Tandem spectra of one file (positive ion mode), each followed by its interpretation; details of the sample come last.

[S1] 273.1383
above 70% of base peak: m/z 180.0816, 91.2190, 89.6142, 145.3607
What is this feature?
Composition C19H17N2+; not identified further. A better scan would help confirm this. Much of the strong signal is not assigned to this ion. The spectrum may be mixed. Elutes at 875 s. Energy setting: 50.

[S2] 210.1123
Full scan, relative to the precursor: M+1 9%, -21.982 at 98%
above 70% of base peak: m/z 151.0388 [C8H7O3+ (C3H9N lost)], 94.1340
Which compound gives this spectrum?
Best ion formula, uncertain: C11H16NO3+. A better scan would help confirm this. (p = 0.85). Elutes at 876 s. Energy setting: 50.

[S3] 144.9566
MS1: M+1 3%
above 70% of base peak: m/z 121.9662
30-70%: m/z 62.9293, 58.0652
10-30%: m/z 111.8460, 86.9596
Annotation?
Likely inorganic or metal-containing ion. (p = 0.65). Elutes at 876 s. Energy setting: 50.

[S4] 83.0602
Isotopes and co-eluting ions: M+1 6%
above 70% of base peak: m/z 42.0338 [C2H4N+ (C2H3N lost)]
30-70%: m/z 83.0604 [C4H7N2+ precursor]
below 10%: m/z 68.2384, 52.8110, 68.1088
Which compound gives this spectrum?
Composition C4H7N2+; not identified further. A better scan would help confirm this. (p = 0.98). Elutes at 876 s. Energy setting: 50.

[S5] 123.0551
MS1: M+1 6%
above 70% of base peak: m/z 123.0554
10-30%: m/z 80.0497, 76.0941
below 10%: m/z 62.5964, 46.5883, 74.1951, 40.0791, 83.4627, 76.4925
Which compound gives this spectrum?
Composition C6H7N2O+; not identified further. A better scan would help confirm this. Elutes at 876 s. Energy setting: 50.

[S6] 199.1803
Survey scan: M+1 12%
above 70% of base peak: m/z 74.0964 [C4H12N+ (C7H11NO lost)]
30-70%: m/z 100.0757 [C5H10NO+ (C6H13N lost)]
10-30%: m/z 103.1675, 49.8857, 68.3770, 53.0222
Identity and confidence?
Likely formula C11H22N2O ([M+H]+, ion C11H23N2O+). Likely class: Organic carbonic acids and derivatives. (p = 0.76). Elutes at 876 s. Energy setting: 50.
Possible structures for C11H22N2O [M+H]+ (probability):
  3-cyclohexyl-1,1-diethylurea, CCN(CC)C(=O)NC1CCCCC1: 34%
  other: 66%

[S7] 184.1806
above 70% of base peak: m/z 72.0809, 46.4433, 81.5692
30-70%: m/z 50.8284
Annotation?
Composition C10H22N3+; not identified further. A better scan would help confirm this. Much of the strong signal is not assigned to this ion. The spectrum may be mixed. Elutes at 876 s. Energy setting: 50.

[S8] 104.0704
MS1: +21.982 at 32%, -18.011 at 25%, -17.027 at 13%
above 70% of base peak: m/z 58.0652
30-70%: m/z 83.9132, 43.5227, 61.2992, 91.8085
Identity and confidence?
Composition C4H10NO2+; not identified further. A better scan would help confirm this. Elutes at 876 s. Energy setting: 50.

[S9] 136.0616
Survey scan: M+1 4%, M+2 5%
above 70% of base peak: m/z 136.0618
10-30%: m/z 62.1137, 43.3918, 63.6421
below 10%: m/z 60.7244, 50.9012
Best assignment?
Composition C5H6N5+; not identified further. A better scan would help confirm this. Elutes at 876 s. Energy setting: 50.

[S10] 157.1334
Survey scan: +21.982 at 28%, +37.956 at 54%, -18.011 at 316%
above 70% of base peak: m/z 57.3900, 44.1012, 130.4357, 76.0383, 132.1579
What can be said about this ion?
Composition C8H17N2O+; not identified further. A better scan would help confirm this. Much of the strong signal is not assigned to this ion. Elutes at 876 s. Energy setting: 50.

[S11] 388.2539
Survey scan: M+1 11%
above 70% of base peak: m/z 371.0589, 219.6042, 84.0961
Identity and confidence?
Best ion formula, uncertain: C16H38NO9+. A better scan would help confirm this. Much of the strong signal is not assigned to this ion. Elutes at 877 s. Energy setting: 50.

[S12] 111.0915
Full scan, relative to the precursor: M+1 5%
above 70% of base peak: m/z 111.0916 [C6H11N2+ precursor]
10-30%: m/z 70.0651 [C4H8N+ (C2H3N lost)]
below 10%: m/z 109.0190
What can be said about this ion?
Composition C6H11N2+; not identified further. A better scan would help confirm this. (p = 0.97). Elutes at 877 s. Energy setting: 50.

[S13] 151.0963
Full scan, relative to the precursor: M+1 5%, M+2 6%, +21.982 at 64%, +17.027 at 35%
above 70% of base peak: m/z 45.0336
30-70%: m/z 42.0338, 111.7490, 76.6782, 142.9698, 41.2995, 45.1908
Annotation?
Composition C6H15O4+; not identified further. Much of the strong signal is not assigned to this ion. Elutes at 877 s. Energy setting: 50.

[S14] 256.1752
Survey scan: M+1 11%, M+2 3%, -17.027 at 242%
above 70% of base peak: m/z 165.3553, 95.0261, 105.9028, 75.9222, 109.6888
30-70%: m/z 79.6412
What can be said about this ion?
Best ion formula, uncertain: C10H26NO6+. This ion alone may not settle the call. Much of the strong signal is not assigned to this ion. Elutes at 877 s. Energy setting: 50.

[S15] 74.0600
above 70% of base peak: m/z 46.0651 [C2H8N+ (CO lost)]
below 10%: m/z 74.0601 [C3H8NO+ precursor], 56.0493 [C3H6N+ (H2O lost)], 57.0696
Best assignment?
Likely formula C3H7NO ([M+H]+, ion C3H8NO+). (p = 0.98) The spectrum may be mixed. Elutes at 877 s. Energy setting: 50.
Possible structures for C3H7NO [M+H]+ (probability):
  Dimethylformamide, CN(C)C=O: 49%
  N-Methylacetamide, CNC(C)=O: 11%
  other: 40%

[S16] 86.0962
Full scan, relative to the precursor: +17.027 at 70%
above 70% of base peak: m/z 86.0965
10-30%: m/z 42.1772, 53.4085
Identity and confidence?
Composition C5H12N+; not identified further. A better scan would help confirm this. Elutes at 877 s. Energy setting: 50.

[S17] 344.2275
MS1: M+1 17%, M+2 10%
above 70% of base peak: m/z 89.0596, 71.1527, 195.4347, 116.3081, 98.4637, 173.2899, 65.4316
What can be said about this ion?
Best ion formula, uncertain: C14H34NO8+. A better scan would help confirm this. Much of the strong signal is not assigned to this ion. Elutes at 877 s. Energy setting: 50.

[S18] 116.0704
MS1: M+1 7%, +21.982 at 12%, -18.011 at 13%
above 70% of base peak: m/z 70.0651 [C4H8N+ (CH2O2 lost)]
10-30%: m/z 72.0810 [C4H10N+ (CO2 lost)], 116.0708 [C5H10NO2+ precursor], 98.0966, 47.0525
What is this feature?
Likely formula C5H9NO2 ([M+H]+, ion C5H10NO2+). Likely class: Carboxylic acids and derivatives. (p = 0.73). Elutes at 878 s. Energy setting: 50.
Possible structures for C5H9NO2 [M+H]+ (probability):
  Proline, O=C(O)C1CCCN1: 26%
  Allylglycine, C=CCC(N)C(=O)O: 4%
  3-amino-4,4-dimethyloxetan-2-one, CC1(C)OC(=O)C1N: 4%
  other: 66%

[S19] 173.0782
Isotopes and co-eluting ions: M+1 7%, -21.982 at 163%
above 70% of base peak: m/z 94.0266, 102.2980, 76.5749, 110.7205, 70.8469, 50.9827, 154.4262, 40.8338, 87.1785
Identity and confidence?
Composition C6H14NaO4+; not identified further. This ion alone may not settle the call. Much of the strong signal is not assigned to this ion. Elutes at 878 s. Energy setting: 50.

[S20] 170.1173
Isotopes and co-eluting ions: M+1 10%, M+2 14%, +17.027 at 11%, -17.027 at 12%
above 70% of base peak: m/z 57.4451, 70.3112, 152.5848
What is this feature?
Composition C9H16NO2+; not identified further. A better scan would help confirm this. Much of the strong signal is not assigned to this ion. Elutes at 878 s. Energy setting: 50.

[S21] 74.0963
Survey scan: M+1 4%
above 70% of base peak: m/z 74.0964 [C4H12N+ precursor]
10-30%: m/z 46.0651 [C2H8N+ (C2H4 lost)]
below 10%: m/z 56.0495
What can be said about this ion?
Composition C4H12N+; not identified further. Likely class: Organonitrogen compounds. (p = 1.00). Elutes at 879 s. Energy setting: 50.

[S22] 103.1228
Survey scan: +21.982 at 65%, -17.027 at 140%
above 70% of base peak: m/z 58.0651 [C3H8N+ (C2H7N lost)], 86.0965 [C5H12N+ (NH3 lost)]
10-30%: m/z 51.0217
Best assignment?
Likely formula C5H14N2 ([M+H]+, ion C5H15N2+). Likely class: Organonitrogen compounds. (p = 0.90). Elutes at 879 s. Energy setting: 50.
Possible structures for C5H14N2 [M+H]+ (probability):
  2-methylbutane-1,1-diamine, CCC(C)C(N)N: 26%
  Dimethylaminopropylamine, CN(C)CCCN: 18%
  N-Isopropylethylenediamine, CC(C)NCCN: 12%
  Cadaverine, NCCCCCN: 4%
  other: 40%

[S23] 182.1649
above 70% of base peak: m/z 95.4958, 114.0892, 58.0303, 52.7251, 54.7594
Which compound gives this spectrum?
Best ion formula, uncertain: C10H20N3+. A better scan would help confirm this. Much of the strong signal is not assigned to this ion. The spectrum may be mixed. Elutes at 879 s. Energy setting: 50.

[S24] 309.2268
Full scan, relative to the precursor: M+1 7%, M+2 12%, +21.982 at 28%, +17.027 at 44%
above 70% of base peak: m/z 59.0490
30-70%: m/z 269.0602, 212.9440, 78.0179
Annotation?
Best ion formula, uncertain: C15H33O6+. A better scan would help confirm this. Much of the strong signal is not assigned to this ion. Elutes at 879 s. Energy setting: 50.

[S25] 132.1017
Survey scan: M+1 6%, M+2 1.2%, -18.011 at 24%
above 70% of base peak: m/z 86.0963 [C5H12N+ (CH2O2 lost)]
10-30%: m/z 44.0495 [C2H6N+ (C4H8O2 lost)]
below 10%: m/z 69.0699 [C5H9+ (CH5NO2 lost)], 110.3210, 48.5288, 42.5389, 71.4297
Annotation?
[M+H]+ of C6H13NO2; probably Leucine, CC(C)CC(N)C(=O)O or a near isomer. Likely class: Carboxylic acids and derivatives. (p = 0.82). Elutes at 880 s. Energy setting: 50.
Possible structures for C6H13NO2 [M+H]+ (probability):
  Leucine, CC(C)CC(N)C(=O)O: 82%
  other: 18%

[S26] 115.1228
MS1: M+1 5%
above 70% of base peak: m/z 72.0807 [C4H10N+ (C2H5N lost)]
10-30%: m/z 55.0542 [C4H7+ (C2H8N2 lost)]
below 10%: m/z 115.1233 [C6H15N2+ precursor], 48.6904
Which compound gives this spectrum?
Likely formula C6H14N2 ([M+H]+, ion C6H15N2+). (p = 0.74). Elutes at 880 s. Energy setting: 50.
Possible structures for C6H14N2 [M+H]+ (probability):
  2,4,5-trimethylimidazolidine, CC1NC(C)C(C)N1: 5%
  2-methyl-1,3-diazepane, CC1NCCCCN1: 4%
  N'-ethenylbutane-1,4-diamine, C=CNCCCCN: 4%
  2-(aziridin-1-yl)-2-methylpropan-1-amine, CC(C)(CN)N1CC1: 3%
  other: 84%

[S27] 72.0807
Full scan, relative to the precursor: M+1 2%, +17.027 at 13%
above 70% of base peak: m/z 72.0808 [C4H10N+ precursor]
10-30%: m/z 55.0543 [C4H7+ (NH3 lost)], 44.0496 [C2H6N+ (C2H4 lost)], 57.0574
below 10%: m/z 44.9131, 63.1841, 46.7371, 52.2526, 48.5881
What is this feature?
Likely formula C4H9N ([M+H]+, ion C4H10N+). (p = 0.84). Elutes at 880 s. Energy setting: 50.
Possible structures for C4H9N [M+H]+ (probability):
  Pyrrolidine, C1CCNC1: 19%
  butan-2-imine, CCC(C)=N: 6%
  2,3-dimethylaziridine, CC1NC1C: 5%
  butan-1-imine, CCCC=N: 4%
  other: 66%

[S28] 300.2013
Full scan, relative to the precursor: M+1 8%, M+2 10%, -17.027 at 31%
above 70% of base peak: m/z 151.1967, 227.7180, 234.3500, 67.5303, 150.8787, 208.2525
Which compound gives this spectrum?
Best ion formula, uncertain: C12H30NO7+. This ion alone may not settle the call. Much of the strong signal is not assigned to this ion. Elutes at 880 s. Energy setting: 50.

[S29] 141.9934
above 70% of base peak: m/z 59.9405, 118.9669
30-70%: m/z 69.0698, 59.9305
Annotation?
Likely inorganic or metal-containing ion. (p = 0.80) The spectrum may be mixed. Elutes at 880 s. Energy setting: 50.

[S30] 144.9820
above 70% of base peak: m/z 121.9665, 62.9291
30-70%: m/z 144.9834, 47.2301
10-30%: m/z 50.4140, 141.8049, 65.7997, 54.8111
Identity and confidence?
Likely inorganic or metal-containing ion. (p = 0.80) The spectrum may be mixed. Elutes at 880 s. Energy setting: 50.

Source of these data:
Mass spectrometer: Thermo Orbitrap Exploris 240
Run type: blank
Project: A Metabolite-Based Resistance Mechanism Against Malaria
